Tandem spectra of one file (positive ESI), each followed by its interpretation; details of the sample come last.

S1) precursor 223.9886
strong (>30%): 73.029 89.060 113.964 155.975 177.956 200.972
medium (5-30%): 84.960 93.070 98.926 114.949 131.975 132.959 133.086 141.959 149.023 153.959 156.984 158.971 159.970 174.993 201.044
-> Reads as inorganic or metal-containing ion. Estimated probability 0.80. RT = 1.3 min

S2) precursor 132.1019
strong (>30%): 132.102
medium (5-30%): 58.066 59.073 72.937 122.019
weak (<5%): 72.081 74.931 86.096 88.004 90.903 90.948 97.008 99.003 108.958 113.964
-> The ion is C6H14NO2+. RT = 1.1 min

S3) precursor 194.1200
strong (>30%): 135.044 [C8H7O2+ loss of C3H9N] 194.118 [C11H16NO2+ precursor]
medium (5-30%): 58.066 [C3H8N+] 89.060
weak (<5%): 107.049 [C7H7O+ loss of C4H9NO] 133.086 136.047 142.979 170.973
-> C11H16NO2+; most likely C11H15NO2 as [M+H]+. No structure assigned. Estimated probability 0.84. RT = 1.1 min.
Structure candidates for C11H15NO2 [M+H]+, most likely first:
- Butyl 4-aminobenzoate, CCCCOC(=O)c1ccc(N)cc1, p=20%
- pentyl pyridine-4-carboxylate, CCCCCOC(=O)c1ccncc1, p=4%
- something else, p=76%

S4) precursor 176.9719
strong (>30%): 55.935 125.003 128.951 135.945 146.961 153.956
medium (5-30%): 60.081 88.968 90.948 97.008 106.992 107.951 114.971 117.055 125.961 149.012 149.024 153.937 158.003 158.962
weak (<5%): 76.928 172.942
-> Reads as inorganic or metal-containing ion. Estimated probability 0.80. RT = 1.1 min

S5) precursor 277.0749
strong (>30%): 190.043 [C9H8N3S+ loss of C3H5NO2] 277.075 [C12H13N4O2S+ precursor]
medium (5-30%): 152.028 [C6H6N3S+] 188.028 [C9H6N3S+ loss of C3H7NO2] 206.075 [C10H12N3S+ loss of C2HNO2] 233.086 [C11H13N4S+ loss of CO2]
weak (<5%): 163.032 178.043 191.046 200.105 216.060 [C11H10N3S+ loss of CH3NO2] 250.065 [C11H12N3O2S+ loss of HCN]
-> C12H13N4O2S+; most likely C12H12N4O2S as [M+H]+. No structure assigned. Estimated probability 0.83. RT = 1.2 min.
Structure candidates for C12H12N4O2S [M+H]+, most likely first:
- O=C1OCC2CN(c3ncnc4sccc34)CCN12, p=40%
- something else, p=60%

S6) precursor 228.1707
strong (>30%): 86.097 [C5H12N+] 116.071 [C5H10NO2+] 186.149 [C10H20NO2+ loss of CH2N2] 228.171 [C11H22N3O2+ precursor]
medium (5-30%): 70.065 [C4H8N+] 150.128 [C10H16N+ loss of CH6N2O2] 163.941 168.138 [C10H18NO+ loss of CH4N2O]
weak (<5%): 181.951 200.919 210.160 [C11H20N3O+ loss of H2O]
-> Tentative composition C11H22N3O2+. Estimated probability 0.73. RT = 1.1 min

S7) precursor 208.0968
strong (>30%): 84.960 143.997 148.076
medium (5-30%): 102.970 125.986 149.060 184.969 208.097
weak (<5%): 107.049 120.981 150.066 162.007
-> The ion is C11H14NO3+. Another ion of the same compound would help confirm this. Much of the strong signal is not assigned to this ion. RT = 1.4 min

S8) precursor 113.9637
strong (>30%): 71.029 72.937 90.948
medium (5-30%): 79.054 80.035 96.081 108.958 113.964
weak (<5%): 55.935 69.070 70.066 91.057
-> Reads as iron adduct ion (FeC2H4NO+). Estimated probability 0.97. RT = 1.3 min

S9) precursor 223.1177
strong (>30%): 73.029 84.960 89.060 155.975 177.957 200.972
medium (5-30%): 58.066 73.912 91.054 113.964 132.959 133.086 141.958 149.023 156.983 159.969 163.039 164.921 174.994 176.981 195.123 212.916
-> C9H19O6+; most likely C9H18O6 as [M+H]+. No structure assigned. Much of the strong signal is not assigned to this ion. RT = 1.3 min

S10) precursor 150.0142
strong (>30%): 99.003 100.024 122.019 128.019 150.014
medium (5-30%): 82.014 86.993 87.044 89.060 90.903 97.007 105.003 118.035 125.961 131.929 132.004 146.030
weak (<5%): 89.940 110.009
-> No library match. No formula scored well. Precursor loses H2O to 132.004, CO to 122.019. RT = 1.4 min

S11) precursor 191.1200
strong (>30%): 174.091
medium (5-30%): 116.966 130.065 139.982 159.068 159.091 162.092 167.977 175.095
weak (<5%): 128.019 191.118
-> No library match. No formula scored well. Small ions: 130.065 C9H8N+. RT = 1.4 min

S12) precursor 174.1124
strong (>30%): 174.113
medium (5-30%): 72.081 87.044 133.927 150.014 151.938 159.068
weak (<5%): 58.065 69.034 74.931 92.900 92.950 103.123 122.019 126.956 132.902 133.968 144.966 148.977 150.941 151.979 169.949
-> The ion is C8H16NO3+. This scan alone may not settle the call. RT = 1.3 min

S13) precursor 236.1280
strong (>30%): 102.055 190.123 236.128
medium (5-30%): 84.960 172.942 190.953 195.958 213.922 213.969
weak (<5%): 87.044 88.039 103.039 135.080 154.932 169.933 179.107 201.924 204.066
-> The ion is C13H18NO3+. This scan alone may not settle the call. RT = 1.1 min

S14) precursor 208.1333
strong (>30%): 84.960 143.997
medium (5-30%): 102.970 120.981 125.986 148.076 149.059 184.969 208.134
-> Tentative composition C12H18NO2+. Much of the strong signal is not assigned to this ion. RT = 1.3 min

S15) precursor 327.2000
strong (>30%): 89.060 [C4H9O2+ from *CCOCCO] 133.086 [C6H13O3+ from *CCOCCOCCO]
medium (5-30%): 70.065 73.029 [C3H5O2+] 87.044 [C4H7O2+] 177.112 [C8H17O4+ from *CCOCCOCCOCCO] 213.124 247.119 [C11H19O6+ loss of C3H12O2] 283.176 [C12H27O7+ loss of C2H4O]
weak (<5%): 77.109 97.857 107.013
-> Likely heptaethylene glycol, OCCOCCOCCOCCOCCOCCOCCO (C14H30O8, [M+H]+). Likely class: Organooxygen compounds. Estimated probability 0.73. RT = 1.2 min.
Structure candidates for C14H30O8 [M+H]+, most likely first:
- heptaethylene glycol, OCCOCCOCCOCCOCCOCCOCCO, p=73%
- something else, p=27%

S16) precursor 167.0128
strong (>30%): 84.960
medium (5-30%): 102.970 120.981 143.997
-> Reads as inorganic or metal-containing ion. Estimated probability 0.80. RT = 1.3 min

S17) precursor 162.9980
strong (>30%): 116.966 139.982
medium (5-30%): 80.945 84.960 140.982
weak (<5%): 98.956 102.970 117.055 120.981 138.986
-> Reads as inorganic or metal-containing ion. This scan alone may not settle the call. Estimated probability 0.78. RT = 1.1 min

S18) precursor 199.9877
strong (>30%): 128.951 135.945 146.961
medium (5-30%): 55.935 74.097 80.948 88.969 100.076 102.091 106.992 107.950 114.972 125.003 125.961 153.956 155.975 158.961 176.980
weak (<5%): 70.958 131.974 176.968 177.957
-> Reads as inorganic or metal-containing ion. Estimated probability 0.80. RT = 1.2 min

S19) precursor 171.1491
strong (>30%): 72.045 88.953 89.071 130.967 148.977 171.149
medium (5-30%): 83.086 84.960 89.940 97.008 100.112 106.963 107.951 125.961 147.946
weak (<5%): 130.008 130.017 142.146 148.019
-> Tentative composition C9H19N2O+. Much of the strong signal is not assigned to this ion. RT = 1.4 min

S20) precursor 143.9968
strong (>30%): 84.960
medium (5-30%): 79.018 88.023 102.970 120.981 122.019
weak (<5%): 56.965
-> Reads as inorganic or metal-containing ion. Estimated probability 0.80. RT = 1.3 min

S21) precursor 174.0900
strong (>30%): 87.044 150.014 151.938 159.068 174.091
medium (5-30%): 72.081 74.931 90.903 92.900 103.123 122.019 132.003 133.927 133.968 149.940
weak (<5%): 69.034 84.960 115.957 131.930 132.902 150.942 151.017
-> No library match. No formula scored well. Small ions: 72.081 C4H10N+, 69.034 C4H5O+. RT = 1.4 min

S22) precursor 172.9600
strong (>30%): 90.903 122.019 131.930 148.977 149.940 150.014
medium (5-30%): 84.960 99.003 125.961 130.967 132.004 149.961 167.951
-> Reads as inorganic or metal-containing ion. Estimated probability 0.80. RT = 1.3 min

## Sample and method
Source given for the study: environmental samples
MS platform: Q Exactive
Preparation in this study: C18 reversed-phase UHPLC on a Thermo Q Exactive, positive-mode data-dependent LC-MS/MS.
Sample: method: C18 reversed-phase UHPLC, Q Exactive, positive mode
Title: EMP 500 Metabolomics
Tags: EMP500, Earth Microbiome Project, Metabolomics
